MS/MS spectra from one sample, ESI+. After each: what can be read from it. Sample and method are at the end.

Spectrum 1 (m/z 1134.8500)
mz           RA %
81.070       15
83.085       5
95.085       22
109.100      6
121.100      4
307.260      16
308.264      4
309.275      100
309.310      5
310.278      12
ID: Low-mass fragments fit 109.100 C8H13+, 95.085 C7H11+, 81.070 C6H9+. No confident formula. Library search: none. Eluted at 1277 s.

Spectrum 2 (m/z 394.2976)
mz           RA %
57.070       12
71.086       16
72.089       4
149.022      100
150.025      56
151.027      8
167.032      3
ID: Low-mass fragments fit 71.086 C5H11+, 57.070 C4H9+. No confident formula. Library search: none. Eluted at 1283 s.

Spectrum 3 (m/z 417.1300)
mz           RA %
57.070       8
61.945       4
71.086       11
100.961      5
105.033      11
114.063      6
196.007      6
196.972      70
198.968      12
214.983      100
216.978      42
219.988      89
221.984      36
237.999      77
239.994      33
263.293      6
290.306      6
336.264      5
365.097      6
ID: Low-mass fragments fit 71.086 C5H11+, 57.070 C4H9+. No confident formula. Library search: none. Eluted at 1289 s.

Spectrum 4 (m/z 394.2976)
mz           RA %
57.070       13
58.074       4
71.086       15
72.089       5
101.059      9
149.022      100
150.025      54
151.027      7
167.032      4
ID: Low-mass fragments fit 101.059 C5H9O2+, 71.086 C5H11+, 57.070 C4H9+. No confident formula. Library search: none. Eluted at 1315 s.

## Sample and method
Source: Theonella swinhoei
Mass spectrometer: Q Exactive
This injection: material: whole sponge; strain: yellow chemotype
Dataset: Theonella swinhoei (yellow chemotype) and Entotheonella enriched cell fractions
